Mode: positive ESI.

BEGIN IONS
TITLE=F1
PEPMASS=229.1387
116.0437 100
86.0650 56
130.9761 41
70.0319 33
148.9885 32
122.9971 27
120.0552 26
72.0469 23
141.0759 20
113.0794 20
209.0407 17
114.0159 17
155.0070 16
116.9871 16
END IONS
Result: Formula: undetermined. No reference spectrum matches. Retention 72 s.

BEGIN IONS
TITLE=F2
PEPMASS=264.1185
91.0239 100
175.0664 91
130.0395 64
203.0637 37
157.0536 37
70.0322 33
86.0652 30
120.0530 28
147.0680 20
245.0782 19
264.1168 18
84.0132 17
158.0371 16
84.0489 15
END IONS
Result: Formula: undetermined. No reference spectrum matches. Retention 75 s.

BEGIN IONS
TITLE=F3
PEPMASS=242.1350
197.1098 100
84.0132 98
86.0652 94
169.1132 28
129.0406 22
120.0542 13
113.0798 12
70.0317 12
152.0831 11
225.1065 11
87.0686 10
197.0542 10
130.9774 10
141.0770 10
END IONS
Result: Fragments with one fitting formula: 141.0770 C5H9N4O+. Formula: undetermined. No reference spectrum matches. Retention 75 s.

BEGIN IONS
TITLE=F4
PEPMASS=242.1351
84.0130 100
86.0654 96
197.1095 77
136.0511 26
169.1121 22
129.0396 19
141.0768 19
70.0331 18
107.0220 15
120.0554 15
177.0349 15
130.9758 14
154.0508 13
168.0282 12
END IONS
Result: Fragments with one fitting formula: 141.0768 C5H9N4O+. Formula: undetermined. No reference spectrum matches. Retention 80 s.

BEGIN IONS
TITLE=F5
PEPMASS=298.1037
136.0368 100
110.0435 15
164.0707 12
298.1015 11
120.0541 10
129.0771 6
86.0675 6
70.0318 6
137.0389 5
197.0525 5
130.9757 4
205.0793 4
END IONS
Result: Tentative formulas, best first: C12H16N3O6+ (44% of fragment height). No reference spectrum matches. Retention 80 s.

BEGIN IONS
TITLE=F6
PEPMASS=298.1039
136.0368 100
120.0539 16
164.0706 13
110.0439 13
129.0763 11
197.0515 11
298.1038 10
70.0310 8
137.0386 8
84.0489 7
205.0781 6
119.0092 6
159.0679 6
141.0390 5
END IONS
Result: Tentative formulas, best first: C12H16N3O6+ (42% of fragment height). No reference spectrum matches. Retention 82 s.

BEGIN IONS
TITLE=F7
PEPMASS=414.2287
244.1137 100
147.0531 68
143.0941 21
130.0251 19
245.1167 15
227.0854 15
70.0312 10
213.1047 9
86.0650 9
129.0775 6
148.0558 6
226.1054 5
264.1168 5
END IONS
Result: Reads as magnesium adduct ion (MgC18H36N3O4S+). Retention 83 s.

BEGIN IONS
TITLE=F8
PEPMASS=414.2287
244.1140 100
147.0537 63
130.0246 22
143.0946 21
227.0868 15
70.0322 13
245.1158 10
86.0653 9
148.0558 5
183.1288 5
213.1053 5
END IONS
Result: Reads as magnesium adduct ion (MgC18H36N3O4S+). Retention 85 s.

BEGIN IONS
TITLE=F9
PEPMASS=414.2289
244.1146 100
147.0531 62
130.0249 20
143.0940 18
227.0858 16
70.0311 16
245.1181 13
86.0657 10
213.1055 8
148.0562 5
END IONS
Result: Reads as magnesium adduct ion (MgC18H36N3O4S+). Retention 88 s.

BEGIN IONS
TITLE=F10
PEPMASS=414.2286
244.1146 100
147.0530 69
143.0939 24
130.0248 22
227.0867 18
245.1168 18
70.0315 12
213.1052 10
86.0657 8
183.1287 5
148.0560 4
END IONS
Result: Reads as magnesium adduct ion (MgC18H36N3O4S+). Retention 90 s.

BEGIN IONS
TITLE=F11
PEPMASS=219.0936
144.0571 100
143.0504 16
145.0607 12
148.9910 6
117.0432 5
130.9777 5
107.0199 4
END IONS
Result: Reads as inorganic or metal-containing ion. This scan alone may not settle the call. Retention 96 s.

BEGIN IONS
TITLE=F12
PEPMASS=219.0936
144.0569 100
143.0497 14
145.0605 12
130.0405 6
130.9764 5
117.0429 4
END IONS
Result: Reads as inorganic or metal-containing ion. This scan alone may not settle the call. Retention 99 s.

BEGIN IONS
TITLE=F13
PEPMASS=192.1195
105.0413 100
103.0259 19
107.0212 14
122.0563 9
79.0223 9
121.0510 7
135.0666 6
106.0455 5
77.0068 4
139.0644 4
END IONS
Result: Formula: undetermined. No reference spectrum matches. Retention 105 s.

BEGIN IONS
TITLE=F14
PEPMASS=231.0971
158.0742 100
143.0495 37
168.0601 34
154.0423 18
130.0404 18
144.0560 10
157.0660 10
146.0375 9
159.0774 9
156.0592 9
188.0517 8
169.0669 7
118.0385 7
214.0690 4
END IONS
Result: Formula: undetermined. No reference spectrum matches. Retention 110 s.

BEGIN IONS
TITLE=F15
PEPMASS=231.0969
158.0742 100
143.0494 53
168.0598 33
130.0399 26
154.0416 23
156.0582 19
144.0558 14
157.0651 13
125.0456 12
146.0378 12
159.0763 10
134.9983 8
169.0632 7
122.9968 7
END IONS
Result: Fragments with one fitting formula: 130.0399 C7H4N3+. Formula: undetermined. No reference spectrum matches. Retention 113 s.

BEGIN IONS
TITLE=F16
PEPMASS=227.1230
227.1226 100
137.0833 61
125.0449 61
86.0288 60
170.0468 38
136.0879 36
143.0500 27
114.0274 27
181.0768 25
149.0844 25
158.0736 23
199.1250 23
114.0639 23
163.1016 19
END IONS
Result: Formula: undetermined. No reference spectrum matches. Retention 119 s.

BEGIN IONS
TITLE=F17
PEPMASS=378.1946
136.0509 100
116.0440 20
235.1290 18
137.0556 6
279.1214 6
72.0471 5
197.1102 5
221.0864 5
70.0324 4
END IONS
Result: Reads as magnesium adduct ion (MgC11H31N4O7Na+). Retention 119 s.

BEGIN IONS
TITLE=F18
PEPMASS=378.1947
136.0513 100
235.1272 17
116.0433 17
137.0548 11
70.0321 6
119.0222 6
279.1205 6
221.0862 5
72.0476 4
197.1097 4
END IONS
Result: Reads as magnesium adduct ion (MgC11H31N4O7Na+). Retention 120 s.

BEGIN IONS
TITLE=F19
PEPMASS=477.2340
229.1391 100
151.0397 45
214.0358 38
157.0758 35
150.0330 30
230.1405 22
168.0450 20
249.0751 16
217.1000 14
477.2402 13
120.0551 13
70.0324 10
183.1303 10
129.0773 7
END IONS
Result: Fragments with one fitting formula: 157.0758 C10H9N2+, 120.0551 C6H6N3+. Formula: undetermined. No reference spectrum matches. Retention 120 s.

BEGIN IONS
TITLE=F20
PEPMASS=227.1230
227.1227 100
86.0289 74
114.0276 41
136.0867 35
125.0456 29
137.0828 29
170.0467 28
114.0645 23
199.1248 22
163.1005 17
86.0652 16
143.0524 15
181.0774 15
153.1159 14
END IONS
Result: Formula: undetermined. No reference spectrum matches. Retention 122 s.

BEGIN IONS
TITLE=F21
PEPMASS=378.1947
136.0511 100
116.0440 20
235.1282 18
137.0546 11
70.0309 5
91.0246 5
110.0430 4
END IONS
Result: Reads as magnesium adduct ion (MgC11H31N4O7Na+). Retention 122 s.

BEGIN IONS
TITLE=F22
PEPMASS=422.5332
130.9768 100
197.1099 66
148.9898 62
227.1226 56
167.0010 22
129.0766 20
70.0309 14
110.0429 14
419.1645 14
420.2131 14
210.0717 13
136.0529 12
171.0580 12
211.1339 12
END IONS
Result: Reads as inorganic or metal-containing ion. This scan alone may not settle the call. Retention 123 s.

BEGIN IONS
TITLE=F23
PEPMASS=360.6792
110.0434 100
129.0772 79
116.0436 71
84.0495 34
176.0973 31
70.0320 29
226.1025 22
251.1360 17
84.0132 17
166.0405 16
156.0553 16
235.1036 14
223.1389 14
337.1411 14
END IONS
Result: Fragments with one fitting formula: 156.0553 C9H6N3+. Formula: undetermined. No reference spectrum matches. Retention 123 s.

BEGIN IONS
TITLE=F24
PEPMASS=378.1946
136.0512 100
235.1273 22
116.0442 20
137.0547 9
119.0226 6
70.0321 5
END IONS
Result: Reads as magnesium adduct ion (MgC11H31N4O7Na+). Retention 123 s.

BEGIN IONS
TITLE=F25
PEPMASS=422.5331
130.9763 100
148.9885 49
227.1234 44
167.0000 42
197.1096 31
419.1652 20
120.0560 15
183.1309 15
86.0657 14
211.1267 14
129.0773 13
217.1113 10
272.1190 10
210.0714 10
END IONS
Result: Reads as inorganic or metal-containing ion. This scan alone may not settle the call. Retention 124 s.

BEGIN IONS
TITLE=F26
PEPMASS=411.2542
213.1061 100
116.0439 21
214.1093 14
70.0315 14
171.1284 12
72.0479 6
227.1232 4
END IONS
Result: Formula: undetermined. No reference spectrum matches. Retention 133 s.

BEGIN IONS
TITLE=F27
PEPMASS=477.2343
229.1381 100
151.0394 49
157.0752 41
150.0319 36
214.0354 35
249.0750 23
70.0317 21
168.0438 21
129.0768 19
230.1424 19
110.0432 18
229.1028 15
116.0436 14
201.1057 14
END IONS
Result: Formula: undetermined. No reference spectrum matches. Retention 134 s.

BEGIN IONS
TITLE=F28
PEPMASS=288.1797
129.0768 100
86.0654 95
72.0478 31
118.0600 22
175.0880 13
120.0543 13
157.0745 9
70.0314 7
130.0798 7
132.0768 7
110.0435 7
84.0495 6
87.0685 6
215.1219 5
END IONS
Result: Reads as magnesium adduct ion (MgC13H28O5+). Retention 145 s.

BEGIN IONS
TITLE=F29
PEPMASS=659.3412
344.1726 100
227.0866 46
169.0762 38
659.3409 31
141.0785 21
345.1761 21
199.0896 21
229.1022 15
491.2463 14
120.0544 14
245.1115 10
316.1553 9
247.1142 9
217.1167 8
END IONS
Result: Best ion formula, uncertain: C32H47N6O9+. This spectrum alone may not be enough to confirm it. Retention 183 s.
Candidates for C32H46N6O9 [M+H]+, with the chance of each: 0.17 CC(N)C(=O)N1CCCC1C(=O)NC(Cc1ccccc1)C(=O)N1CCCC1C(=O)NC(CCC(=O)O)C(=O)NC(C(=O)O)C(C)C (in silico); 0.83 something else
Fragment ions: m/z 659.3409 precursor; m/z 491.2463 C19H35N6O9+; m/z 344.1726 C17H22N5O3+; m/z 247.1142 C7H15N6O4+; m/z 245.1115 C8H15N5O4+•; m/z 229.1022 C6H17N2O7+; m/z 227.0866 C6H15N2O7+; m/z 169.0762 C11H9N2+

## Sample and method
Organism or sample type: Micrococcus sp.
MS platform: impact HD
Study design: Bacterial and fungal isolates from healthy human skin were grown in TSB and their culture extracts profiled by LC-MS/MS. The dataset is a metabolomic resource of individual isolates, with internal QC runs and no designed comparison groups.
This injection: extract: SPE HLB, 100% MeOH elution; medium: TSB; setting: human skin isolate; material: culture extract of skin isolate
Dataset: Human Skin Microbiome Isolates
